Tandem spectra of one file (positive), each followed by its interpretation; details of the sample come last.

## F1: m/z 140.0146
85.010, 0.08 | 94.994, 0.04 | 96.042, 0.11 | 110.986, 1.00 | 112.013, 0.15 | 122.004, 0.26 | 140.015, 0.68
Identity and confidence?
Neutral losses: H2O to 122.004. Formula candidates: C4H7NNaOS+, score 0.12. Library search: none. Retention 44 s.

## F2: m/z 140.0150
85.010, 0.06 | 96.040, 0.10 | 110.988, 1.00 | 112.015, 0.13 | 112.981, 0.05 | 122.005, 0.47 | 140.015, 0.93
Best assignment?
Neutral losses: H2O to 122.005. Formula candidates: C4H7NNaOS+, score 0.10. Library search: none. Retention 50 s.

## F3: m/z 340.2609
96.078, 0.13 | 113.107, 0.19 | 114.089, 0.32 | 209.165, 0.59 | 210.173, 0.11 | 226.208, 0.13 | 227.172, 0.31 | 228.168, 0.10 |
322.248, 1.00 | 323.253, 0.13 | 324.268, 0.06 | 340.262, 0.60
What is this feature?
Likely O=C1CCCCCNC(=O)CCCCCNC(=O)CCCCCN1 (C18H33N3O3, [M+H]+). Retention 93 s.
Chance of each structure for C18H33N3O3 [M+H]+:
0.73 O=C1CCCCCNC(=O)CCCCCNC(=O)CCCCCN1
0.27 something else
Fragment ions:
340.262 C18H34N3O3+ precursor
322.248 C18H32N3O2+ loss of H2O
228.168 C11H22N3O2+ loss of C7H12O
209.165 C12H21N2O+ loss of C6H13NO2
114.089 C6H12NO+
113.107 C6H13N2+

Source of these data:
Mass spectrometer: microTOF LC
Preparation in this study: Culture extracts diluted 1:10 and analysed by microTOF LC-MS; media controls diluted 1:10 or 1:100.
Sample metadata: run type: standard
Study: Streptomyces species QL37 standards
MassIVE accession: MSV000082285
